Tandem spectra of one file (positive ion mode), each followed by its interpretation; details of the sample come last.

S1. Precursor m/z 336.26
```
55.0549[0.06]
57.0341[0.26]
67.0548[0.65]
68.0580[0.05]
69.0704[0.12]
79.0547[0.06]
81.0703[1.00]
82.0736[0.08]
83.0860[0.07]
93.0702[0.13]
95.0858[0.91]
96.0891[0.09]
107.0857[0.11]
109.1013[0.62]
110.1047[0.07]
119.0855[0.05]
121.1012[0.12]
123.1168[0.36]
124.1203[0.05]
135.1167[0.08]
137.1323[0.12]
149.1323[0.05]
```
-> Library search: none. Formula: undetermined. Low-mass fragments fit 137.1323 C10H17+, 135.1167 C10H15+, 123.1168 C9H15+, 119.0855 C9H11+, 109.1013 C8H13+, 107.0857 C8H11+, 95.0858 C7H11+, 93.0702 C7H9+, 83.0860 C6H11+, 81.0703 C6H9+, 79.0547 C6H7+, 69.0704 C5H9+, 67.0548 C5H7+, 55.0549 C4H7+. Observed at 6.7 min.

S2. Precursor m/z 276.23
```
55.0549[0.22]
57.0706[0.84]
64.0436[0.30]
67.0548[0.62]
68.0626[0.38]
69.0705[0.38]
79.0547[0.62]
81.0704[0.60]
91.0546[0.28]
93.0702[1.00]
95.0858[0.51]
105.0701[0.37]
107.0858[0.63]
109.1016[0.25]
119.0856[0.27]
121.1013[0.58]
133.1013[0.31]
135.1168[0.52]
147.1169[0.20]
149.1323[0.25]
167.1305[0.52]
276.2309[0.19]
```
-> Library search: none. Formula: undetermined. Low-mass fragments fit 109.1016 C8H13+, 95.0858 C7H11+, 81.0704 C6H9+, 69.0705 C5H9+, 67.0548 C5H7+. Observed at 6.0 min.

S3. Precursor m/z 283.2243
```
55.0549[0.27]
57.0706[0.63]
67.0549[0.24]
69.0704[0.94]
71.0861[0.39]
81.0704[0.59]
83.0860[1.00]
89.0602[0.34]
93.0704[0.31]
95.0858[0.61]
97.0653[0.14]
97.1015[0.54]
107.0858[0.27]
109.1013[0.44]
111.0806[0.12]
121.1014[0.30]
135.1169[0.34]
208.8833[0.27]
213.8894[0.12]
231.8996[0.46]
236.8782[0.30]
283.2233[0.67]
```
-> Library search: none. Formula: undetermined. Low-mass fragments fit 89.0602 C4H9O2+, 83.0860 C6H11+, 81.0704 C6H9+, 71.0861 C5H11+, 69.0704 C5H9+, 67.0549 C5H7+. Observed at 6.3 min.

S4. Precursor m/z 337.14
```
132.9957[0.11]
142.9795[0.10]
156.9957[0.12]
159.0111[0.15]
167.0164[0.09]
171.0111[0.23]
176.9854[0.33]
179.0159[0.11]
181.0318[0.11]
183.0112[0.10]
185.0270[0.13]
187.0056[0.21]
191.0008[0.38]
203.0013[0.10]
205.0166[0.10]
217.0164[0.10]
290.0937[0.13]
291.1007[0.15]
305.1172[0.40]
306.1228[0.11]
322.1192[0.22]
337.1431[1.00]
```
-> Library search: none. Formula: undetermined. Observed at 5.7 min.

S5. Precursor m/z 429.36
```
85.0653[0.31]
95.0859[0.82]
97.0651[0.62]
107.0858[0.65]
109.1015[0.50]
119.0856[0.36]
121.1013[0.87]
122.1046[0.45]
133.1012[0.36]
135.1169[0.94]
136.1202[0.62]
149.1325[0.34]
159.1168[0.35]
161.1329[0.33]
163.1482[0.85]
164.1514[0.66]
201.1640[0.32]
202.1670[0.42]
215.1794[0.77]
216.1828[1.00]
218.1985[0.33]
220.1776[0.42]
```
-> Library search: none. Formula: undetermined. Low-mass fragments fit 163.1482 C12H19+, 161.1329 C12H17+, 159.1168 C12H15+, 149.1325 C11H17+, 135.1169 C10H15+, 133.1012 C10H13+, 119.0856 C9H11+, 109.1015 C8H13+, 107.0858 C8H11+, 97.0651 C6H9O+, 95.0859 C7H11+, 85.0653 C5H9O+. Observed at 5.9 min.

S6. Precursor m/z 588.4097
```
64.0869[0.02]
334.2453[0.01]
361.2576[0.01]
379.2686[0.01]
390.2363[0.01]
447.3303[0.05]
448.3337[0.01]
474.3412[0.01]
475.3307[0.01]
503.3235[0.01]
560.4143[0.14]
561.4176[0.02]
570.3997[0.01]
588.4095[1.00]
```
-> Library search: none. Formula: undetermined. Observed at 5.7 min.

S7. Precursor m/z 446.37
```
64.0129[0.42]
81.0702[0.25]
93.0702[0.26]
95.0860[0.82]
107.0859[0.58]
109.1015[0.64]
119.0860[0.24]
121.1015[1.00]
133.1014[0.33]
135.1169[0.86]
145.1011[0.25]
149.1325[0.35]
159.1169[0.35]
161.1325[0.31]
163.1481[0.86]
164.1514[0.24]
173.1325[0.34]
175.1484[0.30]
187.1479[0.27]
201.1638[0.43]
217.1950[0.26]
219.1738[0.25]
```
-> Ion formula C29H49O3+; adduct and structure open. What was isolated is the M+1 isotope of that ion. Observed at 5.9 min.

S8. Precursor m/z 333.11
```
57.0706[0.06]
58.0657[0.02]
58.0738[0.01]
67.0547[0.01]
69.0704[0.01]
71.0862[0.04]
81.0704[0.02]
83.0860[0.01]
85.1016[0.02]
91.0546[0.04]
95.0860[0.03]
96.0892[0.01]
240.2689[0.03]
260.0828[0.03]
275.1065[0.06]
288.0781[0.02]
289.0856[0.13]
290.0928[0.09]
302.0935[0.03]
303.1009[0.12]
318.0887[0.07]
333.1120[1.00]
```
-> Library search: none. Formula: undetermined. Low-mass fragments fit 95.0860 C7H11+, 91.0546 C7H7+, 85.1016 C6H13+, 83.0860 C6H11+, 81.0704 C6H9+, 71.0862 C5H11+, 69.0704 C5H9+, 67.0547 C5H7+, 58.0657 C3H8N+. Observed at 6.0 min.

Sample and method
Organism or sample type: Euphorbiaceae
Acquired on: Q-Exactive Plus
Preparation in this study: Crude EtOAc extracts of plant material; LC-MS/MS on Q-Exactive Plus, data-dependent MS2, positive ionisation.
This injection: setting: New Caledonia; material: plant crude extract; method: Q-Exactive Plus, ddMS2, positive mode; extract: ethyl acetate
Project: New Caledonian Euphorbiaceae part2
